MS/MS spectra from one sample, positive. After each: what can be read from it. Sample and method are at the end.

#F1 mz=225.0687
[120.0482,5%] / [153.0452,11%] / [170.0661,8%] / [171.0484,4%] / [178.0461,5%] / [179.0606,100%] <C12H7N2+ (loss of CH2O2)> / [180.0610,5%] / [181.0645,7%] / [184.9672,13%] / [195.0797,4%] / [197.1165,6%] / [207.0543,47%] <C13H7N2O+ (loss of H2O)> / [208.0579,10%] / [225.0673,19%] <C13H9N2O2+ precursor>
Interpretation: Likely phenazine-1-carboxylic acid, O=C(O)c1cccc2nc3ccccc3nc12 (C13H8N2O2, [M+H]+). This scan alone may not settle the call. Observed at 180 s.
Ranked candidates for C13H8N2O2 [M+H]+: phenazine-1-carboxylic acid, O=C(O)c1cccc2nc3ccccc3nc12 0.71 | something else 0.29

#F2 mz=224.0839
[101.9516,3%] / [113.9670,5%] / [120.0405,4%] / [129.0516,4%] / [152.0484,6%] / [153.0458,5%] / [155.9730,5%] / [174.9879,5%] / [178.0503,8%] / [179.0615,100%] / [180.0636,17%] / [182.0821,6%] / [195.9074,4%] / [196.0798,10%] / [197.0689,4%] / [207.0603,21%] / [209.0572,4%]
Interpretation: Probably not a sample metabolite as such: calcium adduct ion, CaC9H16N2O2+. Observed at 184 s.

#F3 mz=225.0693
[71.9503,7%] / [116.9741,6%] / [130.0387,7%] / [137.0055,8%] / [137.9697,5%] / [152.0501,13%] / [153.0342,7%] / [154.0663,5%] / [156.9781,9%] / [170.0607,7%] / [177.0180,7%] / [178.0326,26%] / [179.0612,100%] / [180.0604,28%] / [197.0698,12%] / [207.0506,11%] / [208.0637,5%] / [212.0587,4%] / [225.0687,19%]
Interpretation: Probably not a sample metabolite as such: calcium adduct ion, CaC9H15NO3+. This scan alone may not settle the call. Observed at 192 s.

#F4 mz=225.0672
[152.0520,13%] / [155.0354,5%] / [170.0526,7%] / [171.0518,5%] / [179.0604,100%] <C12H7N2+ (loss of CH2O2)> / [180.0608,22%] / [183.1764,4%] / [184.0750,3%] / [184.9752,3%] / [197.0658,5%] / [198.0637,3%] / [207.0538,59%] <C13H7N2O+ (loss of H2O)> / [208.0563,4%] / [209.0484,5%] / [217.9423,3%] / [225.0658,24%] <C13H9N2O2+ precursor>
Interpretation: Likely phenazine-1-carboxylic acid, O=C(O)c1cccc2nc3ccccc3nc12 (C13H8N2O2, [M+H]+). This scan alone may not settle the call. Observed at 200 s.
Ranked candidates for C13H8N2O2 [M+H]+: phenazine-1-carboxylic acid, O=C(O)c1cccc2nc3ccccc3nc12 0.74 | something else 0.26

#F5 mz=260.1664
[130.0676,14%] / [158.0613,11%] <C10H8NO+ (loss of C6H14O)> / [159.0661,83%] / [160.0782,10%] / [162.0607,10%] / [172.0743,18%] <C11H10NO+ (loss of C5H12O)> / [175.0621,33%] / [176.0777,8%] / [184.0833,5%] / [186.0894,14%] <C12H12NO+ (loss of C4H10O)> / [186.8263,6%] / [186.9308,7%] / [187.0877,7%] / [188.0567,9%] / [191.0404,6%] / [198.0817,10%] / [200.0873,8%] / [210.0818,9%] / [242.1616,6%] / [260.1637,100%] <C16H22NO2+ precursor>
Interpretation: Tentative composition C16H22NO2+. Observed at 201 s.
Ranked candidates for C16H21NO2 [M+H]+: 2-(7-hydroxyheptyl)-1H-quinolin-4-one, O=c1cc(CCCCCCCO)[nH]c2ccccc12 0.38 | something else 0.62

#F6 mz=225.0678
[152.0506,7%] <C11H6N+ (loss of C2H3NO2)> / [153.0358,5%] / [170.0647,6%] / [171.0623,8%] / [179.0601,100%] <C12H7N2+ (loss of CH2O2)> / [180.0622,24%] / [181.0690,3%] / [197.0727,4%] / [207.0514,24%] / [225.0654,8%] <C13H9N2O2+ precursor>
Interpretation: Best structure, with high confidence: phenazine-1-carboxylic acid, O=C(O)c1cccc2nc3ccccc3nc12 (C13H8N2O2, [M+H]+). This scan alone may not settle the call. Observed at 202 s.
Ranked candidates for C13H8N2O2 [M+H]+: phenazine-1-carboxylic acid, O=C(O)c1cccc2nc3ccccc3nc12 0.93 | something else 0.07

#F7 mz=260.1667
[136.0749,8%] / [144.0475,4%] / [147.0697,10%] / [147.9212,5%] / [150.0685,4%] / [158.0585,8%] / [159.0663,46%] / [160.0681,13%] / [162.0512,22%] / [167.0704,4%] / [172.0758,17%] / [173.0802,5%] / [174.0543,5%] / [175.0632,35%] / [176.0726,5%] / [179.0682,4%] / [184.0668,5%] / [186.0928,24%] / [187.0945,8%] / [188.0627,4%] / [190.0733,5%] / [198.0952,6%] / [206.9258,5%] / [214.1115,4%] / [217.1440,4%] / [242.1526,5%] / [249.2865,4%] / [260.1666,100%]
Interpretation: Probably not a sample metabolite as such: calcium adduct ion, CaC15H26N+. Observed at 205 s.

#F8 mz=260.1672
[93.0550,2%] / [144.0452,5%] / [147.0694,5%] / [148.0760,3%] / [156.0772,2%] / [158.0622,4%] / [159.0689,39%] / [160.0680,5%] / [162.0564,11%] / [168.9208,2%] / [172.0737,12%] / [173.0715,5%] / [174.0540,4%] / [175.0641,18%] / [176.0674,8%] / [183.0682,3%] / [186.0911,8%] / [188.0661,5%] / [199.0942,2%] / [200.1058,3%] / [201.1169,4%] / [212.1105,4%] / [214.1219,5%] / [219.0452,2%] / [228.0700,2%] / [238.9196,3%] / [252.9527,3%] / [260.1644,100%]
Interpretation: Probably not a sample metabolite as such: calcium adduct ion, CaC15H26N+. Observed at 211 s.

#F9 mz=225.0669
[81.0726,10%] / [82.9774,9%] / [101.9519,18%] / [152.0461,7%] / [154.0610,7%] / [163.1144,7%] / [179.0613,100%] <C12H7N2+ (loss of CH2O2)> / [180.0681,35%] / [184.0663,7%] / [198.0820,7%] / [207.0483,32%] / [212.0584,7%]
Interpretation: Tentatively phenazine-1-carboxylic acid, O=C(O)c1cccc2nc3ccccc3nc12 (C13H8N2O2, [M+H]+). Observed at 213 s.
Ranked candidates for C13H8N2O2 [M+H]+: phenazine-1-carboxylic acid, O=C(O)c1cccc2nc3ccccc3nc12 0.67 | phenazine-2-carboxylic acid, O=C(O)c1ccc2nc3ccccc3nc2c1 0.03 | something else 0.30

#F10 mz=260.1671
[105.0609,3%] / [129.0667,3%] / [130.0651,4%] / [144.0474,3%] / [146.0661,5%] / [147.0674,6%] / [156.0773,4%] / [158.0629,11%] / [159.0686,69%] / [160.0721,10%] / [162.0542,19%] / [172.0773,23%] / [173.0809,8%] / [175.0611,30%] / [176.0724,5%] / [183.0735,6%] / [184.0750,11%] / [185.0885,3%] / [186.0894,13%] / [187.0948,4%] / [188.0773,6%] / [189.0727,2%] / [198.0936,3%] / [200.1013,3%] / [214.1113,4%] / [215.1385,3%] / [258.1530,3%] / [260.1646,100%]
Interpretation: Probably not a sample metabolite as such: calcium adduct ion, CaC15H26N+. Observed at 215 s.

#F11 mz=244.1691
[84.9515,7%] / [130.0606,4%] / [144.0396,6%] / [146.0553,7%] / [156.0772,5%] / [158.0615,14%] <C10H8NO+ (loss of C6H14)> / [159.0669,79%] / [160.0680,4%] / [162.0579,4%] / [168.0804,5%] / [172.0751,31%] <C11H10NO+ (loss of C5H12)> / [173.0799,8%] / [175.0616,13%] / [184.0695,11%] / [185.0843,7%] / [186.0791,5%] / [188.0659,5%] / [242.1503,7%] / [244.1679,100%] <C16H22NO+ precursor>
Interpretation: Tentative composition C16H22NO+. This scan alone may not settle the call. Observed at 217 s.

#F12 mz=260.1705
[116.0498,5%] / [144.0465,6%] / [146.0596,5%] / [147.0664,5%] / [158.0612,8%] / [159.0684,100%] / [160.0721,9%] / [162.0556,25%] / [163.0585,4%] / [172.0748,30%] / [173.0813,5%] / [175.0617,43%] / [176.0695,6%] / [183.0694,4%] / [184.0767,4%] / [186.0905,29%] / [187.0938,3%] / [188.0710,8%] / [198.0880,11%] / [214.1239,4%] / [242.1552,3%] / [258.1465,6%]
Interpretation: Probably not a sample metabolite as such: calcium adduct ion, CaC15H26N+. Observed at 223 s.

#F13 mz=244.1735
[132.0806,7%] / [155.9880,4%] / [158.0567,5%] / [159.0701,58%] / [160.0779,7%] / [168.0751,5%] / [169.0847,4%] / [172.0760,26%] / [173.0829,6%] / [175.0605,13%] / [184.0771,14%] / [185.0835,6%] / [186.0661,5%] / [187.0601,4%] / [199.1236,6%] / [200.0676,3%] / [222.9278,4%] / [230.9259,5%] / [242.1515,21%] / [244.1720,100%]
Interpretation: Best structure, with high confidence: HHQ, CCCCCCCc1cc(=O)c2ccccc2[nH]1 (C16H21NO, [M+H]+). Observed at 223 s.

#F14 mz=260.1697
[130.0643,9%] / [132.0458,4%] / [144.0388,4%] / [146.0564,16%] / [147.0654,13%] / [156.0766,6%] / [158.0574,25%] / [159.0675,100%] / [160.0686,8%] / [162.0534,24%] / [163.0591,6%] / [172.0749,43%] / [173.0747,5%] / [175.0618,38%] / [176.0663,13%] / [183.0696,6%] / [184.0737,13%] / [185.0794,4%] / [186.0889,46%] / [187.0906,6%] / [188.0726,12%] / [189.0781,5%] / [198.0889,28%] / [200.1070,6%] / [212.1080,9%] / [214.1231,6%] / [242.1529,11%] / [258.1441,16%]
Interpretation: Probably not a sample metabolite as such: calcium adduct ion, CaC15H26N+. Observed at 225 s.

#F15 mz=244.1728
[104.0472,8%] / [120.0891,5%] / [130.0597,7%] / [145.0502,5%] / [146.0621,7%] / [148.0673,5%] / [157.0252,6%] / [157.0891,4%] / [158.0652,4%] / [159.0691,100%] / [160.0683,24%] / [161.0442,6%] / [162.0569,5%] / [167.0855,6%] <C13H11+ (loss of C3H11NO)> / [168.0811,6%] / [172.0765,45%] <C11H10NO+ (loss of C5H12)> / [173.0765,20%] / [174.0609,5%] / [175.0590,8%] / [184.0725,19%] / [185.0813,10%] / [186.0888,8%] / [189.1063,4%] / [190.1156,5%] / [198.0879,7%] / [200.1147,4%] / [242.1559,26%]
Interpretation: Tentative composition C16H22NO+. This scan alone may not settle the call. Observed at 225 s.

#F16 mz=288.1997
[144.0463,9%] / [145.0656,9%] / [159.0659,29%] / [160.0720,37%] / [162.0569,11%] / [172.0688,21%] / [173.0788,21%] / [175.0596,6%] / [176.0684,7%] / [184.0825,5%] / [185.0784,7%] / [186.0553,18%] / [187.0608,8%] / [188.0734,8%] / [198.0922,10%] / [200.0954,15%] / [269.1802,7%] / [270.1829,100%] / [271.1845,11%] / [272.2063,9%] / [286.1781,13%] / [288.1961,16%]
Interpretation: Tentative composition C18H26NO2+. This scan alone may not settle the call. Some main peaks are unassigned, so the spectrum may be mixed. Observed at 225 s.

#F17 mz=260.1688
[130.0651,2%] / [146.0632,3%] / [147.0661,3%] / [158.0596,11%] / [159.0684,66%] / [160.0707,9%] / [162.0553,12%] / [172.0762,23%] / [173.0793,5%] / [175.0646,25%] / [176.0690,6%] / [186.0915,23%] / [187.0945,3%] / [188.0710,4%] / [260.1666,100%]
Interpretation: Probably not a sample metabolite as such: calcium adduct ion, CaC15H26N+. Observed at 231 s.

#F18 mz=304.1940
[121.0237,6%] / [130.0681,10%] / [144.0399,6%] / [146.0511,8%] / [158.0606,13%] <C10H8NO+ (loss of C8H18O2)> / [159.0692,34%] / [160.0683,6%] / [172.0801,12%] / [173.0802,7%] / [174.0567,8%] <C10H8NO2+ (loss of C8H18O)> / [176.0735,15%] / [177.0778,8%] / [183.0736,6%] / [184.0740,14%] / [185.0835,6%] / [186.0959,5%] / [189.0816,11%] / [190.9971,6%] / [198.0890,14%] / [214.0846,6%] / [215.8966,7%] / [241.2641,6%] / [243.0462,7%] / [243.9314,6%] / [257.1778,6%] / [286.1808,100%] <C18H24NO2+ (loss of H2O)> / [287.1829,16%] / [304.1955,8%]
Interpretation: Tentative composition C18H26NO3+. This scan alone may not settle the call. Observed at 232 s.

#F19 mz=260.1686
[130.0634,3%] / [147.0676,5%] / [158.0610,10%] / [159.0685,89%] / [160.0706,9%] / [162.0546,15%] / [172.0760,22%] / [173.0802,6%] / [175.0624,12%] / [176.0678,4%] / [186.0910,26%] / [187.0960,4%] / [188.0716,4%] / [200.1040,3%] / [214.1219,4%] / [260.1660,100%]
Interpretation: Probably not a sample metabolite as such: calcium adduct ion, CaC15H26N+. Observed at 233 s.

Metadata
Species: Pseudomonas aeruginosa
MS platform: microTOF LC
Strain: PA14
Genotype: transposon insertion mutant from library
Extract: ethyl acetate/methanol
Title: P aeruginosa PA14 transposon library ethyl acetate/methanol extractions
